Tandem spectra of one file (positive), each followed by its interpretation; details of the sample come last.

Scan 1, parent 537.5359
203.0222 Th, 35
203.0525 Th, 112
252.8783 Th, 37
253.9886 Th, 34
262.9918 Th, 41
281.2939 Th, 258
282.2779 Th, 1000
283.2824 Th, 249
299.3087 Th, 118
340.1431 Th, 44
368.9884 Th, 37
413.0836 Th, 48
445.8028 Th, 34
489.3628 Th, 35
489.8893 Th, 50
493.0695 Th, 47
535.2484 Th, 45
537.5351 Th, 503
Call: [M+H]+ of C34H68N2O2; a weak lead is N-[2-(hexadecanoylamino)ethyl]hexadecanamide, CCCCCCCCCCCCCCCC(=O)NCCNC(=O)CCCCCCCCCCCCCCC or something close to it. Class: Fatty Acyls. It comes off at 10.3 min.
Annotated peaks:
281.2939: C18H37N2+
282.2779: C18H36NO+
537.5351: C34H69N2O2+ (precursor)
Chance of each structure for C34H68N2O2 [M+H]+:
66% N-[2-(hexadecanoylamino)ethyl]hexadecanamide, CCCCCCCCCCCCCCCC(=O)NCCNC(=O)CCCCCCCCCCCCCCC
34% none of these

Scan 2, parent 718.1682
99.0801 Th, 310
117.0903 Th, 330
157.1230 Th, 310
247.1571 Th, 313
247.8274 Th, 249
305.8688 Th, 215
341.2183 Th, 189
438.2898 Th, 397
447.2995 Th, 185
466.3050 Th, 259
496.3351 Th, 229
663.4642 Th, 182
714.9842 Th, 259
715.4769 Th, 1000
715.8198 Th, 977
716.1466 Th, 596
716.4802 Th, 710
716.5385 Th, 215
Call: Small ions: 99.0801 C6H11O+. It comes off at 10.1 min.

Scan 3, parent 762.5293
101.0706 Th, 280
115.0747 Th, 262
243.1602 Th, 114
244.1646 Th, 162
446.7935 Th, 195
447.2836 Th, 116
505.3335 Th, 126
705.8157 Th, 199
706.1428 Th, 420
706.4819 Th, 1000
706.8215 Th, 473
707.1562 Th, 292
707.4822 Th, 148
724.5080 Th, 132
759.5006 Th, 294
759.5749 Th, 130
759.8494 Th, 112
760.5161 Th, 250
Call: Ion formula probably C40H77NO10P+. This scan alone may not settle the call. It comes off at 10.0 min.

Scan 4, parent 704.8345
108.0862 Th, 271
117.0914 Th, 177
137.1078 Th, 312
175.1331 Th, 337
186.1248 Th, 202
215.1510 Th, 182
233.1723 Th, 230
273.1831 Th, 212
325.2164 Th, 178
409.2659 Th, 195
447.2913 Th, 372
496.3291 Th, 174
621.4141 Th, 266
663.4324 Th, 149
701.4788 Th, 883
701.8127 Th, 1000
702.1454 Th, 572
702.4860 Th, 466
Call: Small ions: 137.1078 C8H13N2+, 117.0914 C6H13O2+. It comes off at 9.9 min.

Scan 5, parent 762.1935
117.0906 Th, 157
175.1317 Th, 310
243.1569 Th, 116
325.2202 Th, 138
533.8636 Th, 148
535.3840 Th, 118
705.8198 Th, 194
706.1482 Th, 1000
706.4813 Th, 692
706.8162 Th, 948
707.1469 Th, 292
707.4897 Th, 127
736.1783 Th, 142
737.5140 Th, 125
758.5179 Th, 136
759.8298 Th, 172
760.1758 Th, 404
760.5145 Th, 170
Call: Small ions: 117.0906 C6H13O2+. It comes off at 10.0 min.

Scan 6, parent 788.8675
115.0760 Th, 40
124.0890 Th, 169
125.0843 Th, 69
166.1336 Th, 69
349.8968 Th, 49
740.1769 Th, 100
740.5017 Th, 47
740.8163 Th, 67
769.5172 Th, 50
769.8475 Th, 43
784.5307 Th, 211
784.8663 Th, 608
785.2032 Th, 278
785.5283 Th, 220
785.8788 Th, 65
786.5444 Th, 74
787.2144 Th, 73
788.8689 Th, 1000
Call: Small ions: 166.1336 C9H16N3+. It comes off at 10.1 min.

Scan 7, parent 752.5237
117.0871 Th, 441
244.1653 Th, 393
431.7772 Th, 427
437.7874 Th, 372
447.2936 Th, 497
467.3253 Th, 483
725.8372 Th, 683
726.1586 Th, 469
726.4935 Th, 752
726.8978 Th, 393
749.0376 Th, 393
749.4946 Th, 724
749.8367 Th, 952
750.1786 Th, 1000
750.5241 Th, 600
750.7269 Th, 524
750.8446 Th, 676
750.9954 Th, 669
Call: Ion formula probably C42H75NO8P+. This scan alone may not settle the call. Much of the strong signal is not assigned to this ion. It comes off at 10.3 min.

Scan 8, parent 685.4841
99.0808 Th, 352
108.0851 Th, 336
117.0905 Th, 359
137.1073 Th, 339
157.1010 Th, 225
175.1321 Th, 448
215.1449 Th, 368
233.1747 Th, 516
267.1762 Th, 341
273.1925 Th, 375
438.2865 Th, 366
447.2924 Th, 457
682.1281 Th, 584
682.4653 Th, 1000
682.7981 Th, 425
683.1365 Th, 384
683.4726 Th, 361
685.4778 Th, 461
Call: Small ions: 157.1010 C12H13+, 137.1073 C8H13N2+, 99.0808 C6H11O+. It comes off at 9.7 min.

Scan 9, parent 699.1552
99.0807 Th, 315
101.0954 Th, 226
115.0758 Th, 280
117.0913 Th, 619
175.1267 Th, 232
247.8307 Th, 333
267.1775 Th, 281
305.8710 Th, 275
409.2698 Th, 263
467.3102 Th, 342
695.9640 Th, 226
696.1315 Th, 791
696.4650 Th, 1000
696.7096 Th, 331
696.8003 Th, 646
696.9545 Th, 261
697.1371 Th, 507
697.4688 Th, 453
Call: Small ions: 117.0913 C6H13O2+, 115.0758 C6H11O2+, 99.0807 C6H11O+. It comes off at 9.9 min.

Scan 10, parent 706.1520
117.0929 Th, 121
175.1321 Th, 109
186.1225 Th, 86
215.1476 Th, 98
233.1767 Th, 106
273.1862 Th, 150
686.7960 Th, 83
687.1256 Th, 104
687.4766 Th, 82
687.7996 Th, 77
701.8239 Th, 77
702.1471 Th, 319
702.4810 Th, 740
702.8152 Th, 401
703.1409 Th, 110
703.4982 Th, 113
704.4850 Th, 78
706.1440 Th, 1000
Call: Not annotated. It comes off at 9.8 min.

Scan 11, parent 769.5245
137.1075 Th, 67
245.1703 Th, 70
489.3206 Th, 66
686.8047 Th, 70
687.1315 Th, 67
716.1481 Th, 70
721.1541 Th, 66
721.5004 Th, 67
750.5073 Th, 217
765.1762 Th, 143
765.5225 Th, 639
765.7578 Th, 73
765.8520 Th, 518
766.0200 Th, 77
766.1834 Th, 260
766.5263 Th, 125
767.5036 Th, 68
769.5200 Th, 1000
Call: Small ions: 137.1075 C8H13N2+. It comes off at 9.8 min.

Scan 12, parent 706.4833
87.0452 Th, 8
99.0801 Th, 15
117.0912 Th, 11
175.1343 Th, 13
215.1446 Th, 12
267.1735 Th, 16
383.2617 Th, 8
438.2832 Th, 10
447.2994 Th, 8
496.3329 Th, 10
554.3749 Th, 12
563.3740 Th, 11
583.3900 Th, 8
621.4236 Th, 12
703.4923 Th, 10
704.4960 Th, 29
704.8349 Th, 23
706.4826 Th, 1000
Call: Small ions: 117.0912 C6H13O2+, 99.0801 C6H11O+. It comes off at 10.0 min.

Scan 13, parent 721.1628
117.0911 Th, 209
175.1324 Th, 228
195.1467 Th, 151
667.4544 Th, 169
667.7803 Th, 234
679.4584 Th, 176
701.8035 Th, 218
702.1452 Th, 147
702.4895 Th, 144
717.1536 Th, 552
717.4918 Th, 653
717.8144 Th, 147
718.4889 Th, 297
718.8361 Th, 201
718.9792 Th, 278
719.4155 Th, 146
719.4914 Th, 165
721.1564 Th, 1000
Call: Small ions: 117.0911 C6H13O2+. It comes off at 9.7 min.

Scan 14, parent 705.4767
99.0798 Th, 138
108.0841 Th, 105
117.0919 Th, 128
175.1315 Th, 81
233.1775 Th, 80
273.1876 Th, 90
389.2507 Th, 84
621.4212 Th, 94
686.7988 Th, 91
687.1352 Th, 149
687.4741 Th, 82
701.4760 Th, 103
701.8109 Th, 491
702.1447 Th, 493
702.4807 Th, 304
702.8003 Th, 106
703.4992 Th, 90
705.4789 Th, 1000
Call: Unknown. It comes off at 9.9 min.

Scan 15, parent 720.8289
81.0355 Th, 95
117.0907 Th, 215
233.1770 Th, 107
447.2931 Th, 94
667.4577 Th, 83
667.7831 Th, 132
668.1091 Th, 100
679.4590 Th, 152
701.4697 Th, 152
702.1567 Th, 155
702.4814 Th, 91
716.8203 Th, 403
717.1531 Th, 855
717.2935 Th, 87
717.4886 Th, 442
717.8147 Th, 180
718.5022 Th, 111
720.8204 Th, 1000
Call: Small ions: 117.0907 C6H13O2+. It comes off at 9.7 min.

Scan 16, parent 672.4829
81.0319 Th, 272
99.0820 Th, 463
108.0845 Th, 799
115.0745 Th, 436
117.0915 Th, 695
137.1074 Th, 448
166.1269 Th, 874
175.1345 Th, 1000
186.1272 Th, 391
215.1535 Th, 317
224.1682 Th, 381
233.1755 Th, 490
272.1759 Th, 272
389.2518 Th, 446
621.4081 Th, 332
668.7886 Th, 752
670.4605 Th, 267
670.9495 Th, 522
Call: Small ions: 137.1074 C8H13N2+, 117.0915 C6H13O2+. It comes off at 9.7 min.

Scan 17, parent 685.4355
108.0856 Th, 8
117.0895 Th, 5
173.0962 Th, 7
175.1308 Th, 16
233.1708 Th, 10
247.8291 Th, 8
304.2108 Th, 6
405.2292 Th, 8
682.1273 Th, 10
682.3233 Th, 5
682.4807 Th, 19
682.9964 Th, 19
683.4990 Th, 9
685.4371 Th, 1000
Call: The ion is C42H63NaO4P+. This ion alone may not settle the call. It comes off at 10.1 min.

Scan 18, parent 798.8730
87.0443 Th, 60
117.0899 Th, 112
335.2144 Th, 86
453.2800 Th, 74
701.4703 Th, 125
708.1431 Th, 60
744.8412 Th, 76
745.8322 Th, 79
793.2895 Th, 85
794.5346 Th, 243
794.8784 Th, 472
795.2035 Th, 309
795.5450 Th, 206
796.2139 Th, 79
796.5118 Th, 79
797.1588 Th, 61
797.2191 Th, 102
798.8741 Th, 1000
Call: Precursor loses 3 H2O to 744.8412. Small ions: 87.0443 C4H7O2+. It comes off at 9.8 min.
